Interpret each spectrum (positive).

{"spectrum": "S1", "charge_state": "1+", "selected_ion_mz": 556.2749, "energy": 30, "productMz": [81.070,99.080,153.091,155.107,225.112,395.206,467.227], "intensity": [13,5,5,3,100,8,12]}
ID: C27H42NO11+; most likely C27H38O11 as [M+NH4]+. No structure assigned. Estimated probability 0.86. Observed at 88 s.
Annotated peaks: 467.227: C24H35O9+ (C3H7NO2 lost); 395.206: C21H31O7+; 225.112: C12H17O4+; 153.091: C9H13O2+; 99.080: C6H11O+; 81.070: C6H9+
Structure candidates for C27H38O11 [M+NH4]+, most likely first: 46% C=CC(=O)OCC(CC)(COCCC(=O)OCC(CC)(COC(=O)C=C)COC(=O)C=C)COC(=O)C=C; 4% C=CC(=O)OCCC(=O)OCC(CC)(COCC(CC)(COC(=O)C=C)COC(=O)C=C)COC(=O)C=C (in silico); 50% none of these

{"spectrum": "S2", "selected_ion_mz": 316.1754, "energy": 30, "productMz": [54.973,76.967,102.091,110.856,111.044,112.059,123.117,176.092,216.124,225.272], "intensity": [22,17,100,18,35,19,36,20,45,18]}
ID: Ion formula probably C15H26NO6+. Estimated probability 0.81. The spectrum may be mixed. Observed at 88 s.
Annotated peaks: 216.124: C10H18NO4+; 176.092: C7H14NO4+; 123.117: C9H15+; 111.044: C6H7O2+; 102.091: C5H12NO+

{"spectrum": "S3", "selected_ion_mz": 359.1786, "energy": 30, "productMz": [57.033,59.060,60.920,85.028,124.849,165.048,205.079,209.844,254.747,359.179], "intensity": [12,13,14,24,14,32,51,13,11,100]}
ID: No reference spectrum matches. Tentative formulas, best first: C20H27N2O2S+ (score 0.70, explains 54%). If right, neutral C20H26N2O2S, [M+H]+. If C20H27N2O2S+: fragment formulas: 205.079 C11H13N2S+, 165.048 C8H9N2S+, 85.028 C4H5O2+, 59.060 C2H7N2+, 57.033 C3H5O+. The spectrum may be mixed. Observed at 89 s.

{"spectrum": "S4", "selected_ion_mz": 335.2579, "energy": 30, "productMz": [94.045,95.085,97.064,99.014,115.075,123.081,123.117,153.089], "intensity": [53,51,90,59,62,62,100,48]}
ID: Ion formula probably C21H35O3+. Estimated probability 0.76. The spectrum may be mixed. Observed at 89 s.
Annotated peaks: 123.117: C9H15+; 123.081: C8H11O+; 115.075: C6H11O2+; 97.064: C6H9O+; 95.085: C7H11+

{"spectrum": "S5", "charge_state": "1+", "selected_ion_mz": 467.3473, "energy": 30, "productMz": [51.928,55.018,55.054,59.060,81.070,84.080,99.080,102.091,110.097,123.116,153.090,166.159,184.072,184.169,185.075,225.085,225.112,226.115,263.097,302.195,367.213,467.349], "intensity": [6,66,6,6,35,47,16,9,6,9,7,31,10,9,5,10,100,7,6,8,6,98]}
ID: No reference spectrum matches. Tentative formulas, best first: C26H47N2O5+ (score 0.74, explains 80%). If C26H47N2O5+: main product ions: 302.195 C15H28NO5+, 225.112 C12H17O4+, 184.169 C11H22NO+, 166.159 C11H20N+, 153.090 C9H13O2+, 123.116 C9H15+, 110.097 C7H12N+, 102.091 C5H12NO+, 99.080 C6H11O+, 84.080 C5H10N+, 81.070 C6H9+, 59.060 C2H7N2+, 55.054 C4H7+, 55.018 C3H3O+. The spectrum may be mixed. Observed at 89 s.

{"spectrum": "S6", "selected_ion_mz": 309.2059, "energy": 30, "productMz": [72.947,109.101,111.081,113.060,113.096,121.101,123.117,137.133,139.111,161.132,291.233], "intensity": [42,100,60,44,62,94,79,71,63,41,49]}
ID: Ion formula probably C18H29O4+. Estimated probability 0.84. The spectrum may be mixed. Observed at 90 s.
Annotated peaks: 161.132: C12H17+; 139.111: C9H15O+; 137.133: C10H17+; 123.117: C9H15+; 121.101: C9H13+; 113.096: C7H13O+; 113.060: C6H9O2+; 111.081: C7H11O+; 109.101: C8H13+
Structure candidates for C18H28O4 [M+H]+, most likely first: 30% CC(C)=CCCC(C)=CCCC(C)=CCOC(=O)CC(=O)O; 70% none of these

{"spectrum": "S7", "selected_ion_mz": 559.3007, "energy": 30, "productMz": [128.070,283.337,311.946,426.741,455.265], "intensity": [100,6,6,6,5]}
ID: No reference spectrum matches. Tentative formulas, best first: C30H43N2O8+ (score 0.15, explains 63%). By mass alone: 128.070 C6H10NO2+. Observed at 90 s.

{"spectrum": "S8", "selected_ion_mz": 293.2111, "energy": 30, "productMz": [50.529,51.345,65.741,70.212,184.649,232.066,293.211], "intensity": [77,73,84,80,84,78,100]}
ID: Ion formula probably C18H29O3+. This scan alone may not settle the call. Much of the strong signal is not assigned to this ion. The spectrum may be mixed. Observed at 90 s.

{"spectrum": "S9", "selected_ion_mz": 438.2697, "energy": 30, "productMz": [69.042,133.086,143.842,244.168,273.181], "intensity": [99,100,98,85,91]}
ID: Ion formula probably C20H40NO9+. Another ion of the same compound would help confirm this. The spectrum may be mixed. Observed at 92 s.

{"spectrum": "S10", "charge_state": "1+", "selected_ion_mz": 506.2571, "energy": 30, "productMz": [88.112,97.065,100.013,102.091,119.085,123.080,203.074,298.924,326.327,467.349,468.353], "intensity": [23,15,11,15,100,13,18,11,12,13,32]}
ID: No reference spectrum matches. Formula: undetermined. By mass alone: 123.080 C8H11O+, 119.085 C9H11+, 102.091 C5H12NO+, 97.065 C6H9O+, 88.112 C5H14N+. The spectrum may be mixed. Observed at 93 s.

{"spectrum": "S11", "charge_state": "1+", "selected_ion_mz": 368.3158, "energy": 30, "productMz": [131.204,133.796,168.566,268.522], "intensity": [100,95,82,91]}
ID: Ion formula probably C22H42NO3+. This scan alone may not settle the call. Much of the strong signal is not assigned to this ion. The spectrum may be mixed. Observed at 94 s.

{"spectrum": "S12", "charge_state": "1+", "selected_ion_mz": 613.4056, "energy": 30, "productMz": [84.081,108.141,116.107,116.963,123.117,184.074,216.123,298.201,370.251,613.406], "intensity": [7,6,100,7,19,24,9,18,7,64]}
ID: C32H57N2O9+; most likely C32H56N2O9 as [M+H]+. No structure assigned. Estimated probability 0.74. Observed at 95 s.
Annotated peaks: 613.406: precursor; 298.201: C16H28NO4+; 216.123: C10H18NO4+; 123.117: C9H15+; 116.107: C6H14NO+; 84.081: C5H10N+

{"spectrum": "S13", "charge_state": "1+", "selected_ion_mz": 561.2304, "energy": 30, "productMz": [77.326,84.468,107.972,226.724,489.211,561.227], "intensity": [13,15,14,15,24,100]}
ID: Ion formula probably C27H38NaO11+. Another ion of the same compound would help confirm this. Observed at 96 s.

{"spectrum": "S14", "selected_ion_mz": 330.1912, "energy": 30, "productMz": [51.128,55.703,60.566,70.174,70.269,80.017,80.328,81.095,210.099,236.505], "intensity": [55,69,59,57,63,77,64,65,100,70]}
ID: Ion formula probably C16H28NO6+. This scan alone may not settle the call. Much of the strong signal is not assigned to this ion. The spectrum may be mixed. Observed at 96 s.

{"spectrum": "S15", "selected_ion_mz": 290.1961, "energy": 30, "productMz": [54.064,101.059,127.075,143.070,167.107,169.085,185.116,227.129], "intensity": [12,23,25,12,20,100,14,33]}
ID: C14H28NO5+; most likely C14H24O5 as [M+NH4]+. No structure assigned. Much of the strong signal is not assigned to this ion. The spectrum may be mixed. Observed at 97 s.

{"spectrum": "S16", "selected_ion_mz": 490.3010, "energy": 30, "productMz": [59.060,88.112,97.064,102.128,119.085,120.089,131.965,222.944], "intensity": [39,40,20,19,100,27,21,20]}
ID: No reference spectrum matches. Formula: undetermined. By mass alone: 102.128 C6H16N+, 97.064 C6H9O+, 88.112 C5H14N+, 59.060 C2H7N2+. The spectrum may be mixed. Observed at 97 s.

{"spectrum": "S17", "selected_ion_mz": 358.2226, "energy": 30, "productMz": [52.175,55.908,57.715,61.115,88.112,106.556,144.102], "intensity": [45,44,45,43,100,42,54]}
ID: Ion formula probably C18H32NO6+. This scan alone may not settle the call. Much of the strong signal is not assigned to this ion. The spectrum may be mixed. Observed at 98 s.

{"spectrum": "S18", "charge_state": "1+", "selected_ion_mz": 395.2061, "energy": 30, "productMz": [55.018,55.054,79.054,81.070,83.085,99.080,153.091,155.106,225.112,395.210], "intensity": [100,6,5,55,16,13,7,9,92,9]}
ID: Ion formula probably C21H31O7+. Estimated probability 0.85. Observed at 99 s.
Annotated peaks: 395.210: precursor; 225.112: C12H17O4+; 155.106: C9H15O2+; 153.091: C9H13O2+; 99.080: C6H11O+; 83.085: C6H11+; 81.070: C6H9+; 79.054: C6H7+; 55.054: C4H7+; 55.018: C3H3O+

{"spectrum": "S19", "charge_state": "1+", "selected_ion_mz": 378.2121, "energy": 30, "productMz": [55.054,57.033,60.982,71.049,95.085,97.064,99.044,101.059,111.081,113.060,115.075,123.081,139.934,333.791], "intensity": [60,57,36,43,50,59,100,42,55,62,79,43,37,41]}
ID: C17H32NO8+; most likely C17H28O8 as [M+NH4]+. No structure assigned. Estimated probability 0.88. Observed at 100 s.
Annotated peaks: 115.075: C6H11O2+; 113.060: C6H9O2+; 111.081: C7H11O+; 101.059: C5H9O2+; 99.044: C5H7O2+; 97.064: C6H9O+; 95.085: C7H11+; 71.049: C4H7O+; 57.033: C3H5O+; 55.054: C4H7+
Structure candidates for C17H28O8 [M+NH4]+, most likely first: 28% C(OCC(COCC1CO1)(COCC1CO1)COCC1CO1)C1CO1; 5% CCC(=O)OCC(COC(=O)CC)(COC(=O)CC)COC(=O)CC; 67% none of these

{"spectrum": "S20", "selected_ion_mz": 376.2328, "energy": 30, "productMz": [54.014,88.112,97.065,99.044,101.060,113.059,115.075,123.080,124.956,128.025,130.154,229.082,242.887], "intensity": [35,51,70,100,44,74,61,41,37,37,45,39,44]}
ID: Ion formula probably C18H34NO7+. This scan alone may not settle the call. Estimated probability 0.86. Observed at 103 s.
Annotated peaks: 123.080: C8H11O+; 115.075: C6H11O2+; 113.059: C6H9O2+; 101.060: C5H9O2+; 99.044: C5H7O2+; 97.065: C6H9O+

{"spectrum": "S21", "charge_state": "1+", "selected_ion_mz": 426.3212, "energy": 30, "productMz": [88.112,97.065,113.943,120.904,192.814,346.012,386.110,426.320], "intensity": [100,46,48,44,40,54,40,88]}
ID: Ion formula probably C24H44NO5+. The spectrum may be mixed. Observed at 106 s.

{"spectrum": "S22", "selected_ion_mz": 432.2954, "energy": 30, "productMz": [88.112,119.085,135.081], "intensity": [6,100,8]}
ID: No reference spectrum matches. Formula: undetermined. By mass alone: 119.085 C9H11+, 88.112 C5H14N+. The spectrum may be mixed. Observed at 107 s.

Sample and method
Instrument: Thermo Orbitrap ID-X Tribrid
Study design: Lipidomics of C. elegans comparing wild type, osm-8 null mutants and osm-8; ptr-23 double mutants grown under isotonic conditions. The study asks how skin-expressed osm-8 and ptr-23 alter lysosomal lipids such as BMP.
Method: positive mode lipidomics, C18
Run type: pooled QC
Sample: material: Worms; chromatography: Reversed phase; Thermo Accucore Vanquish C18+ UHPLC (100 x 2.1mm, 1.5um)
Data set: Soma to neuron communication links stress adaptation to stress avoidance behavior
